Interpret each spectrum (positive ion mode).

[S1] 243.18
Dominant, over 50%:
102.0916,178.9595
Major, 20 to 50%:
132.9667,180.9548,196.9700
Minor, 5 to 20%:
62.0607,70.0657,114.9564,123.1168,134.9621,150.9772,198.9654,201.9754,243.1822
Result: Fragments with one fitting formula: 102.0916 C5H12NO+, 62.0607 C2H8NO+. Eluted at 21.9 min.

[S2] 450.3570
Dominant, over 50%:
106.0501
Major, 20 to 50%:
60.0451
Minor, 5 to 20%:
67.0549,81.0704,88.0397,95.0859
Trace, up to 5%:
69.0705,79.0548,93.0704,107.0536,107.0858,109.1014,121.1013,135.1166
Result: Fragments with one fitting formula: 106.0501 C3H8NO3+, 95.0859 C7H11+, 88.0397 C3H6NO2+, 81.0704 C6H9+, 67.0549 C5H7+. Eluted at 21.9 min.

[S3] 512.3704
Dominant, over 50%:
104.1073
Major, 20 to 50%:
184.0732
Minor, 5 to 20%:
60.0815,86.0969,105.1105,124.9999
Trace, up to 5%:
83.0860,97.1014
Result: Fragments with one fitting formula: 104.1073 C5H14NO+, 86.0969 C5H12N+. Possible markers: 104.1073 (choline). Eluted at 22.0 min.

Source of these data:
Source: Nostoc punctiforme
Instrument: Q Exactive
Preparation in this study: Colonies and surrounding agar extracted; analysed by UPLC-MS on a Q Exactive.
Medium: BG11 agar (with nitrogen)
Extract: colony and surrounding agar
Strain: ATCC 29133 (PCC 73102)
Genotype: wild type
Dataset: Nostoc punctiforme ATCC 29133
Repository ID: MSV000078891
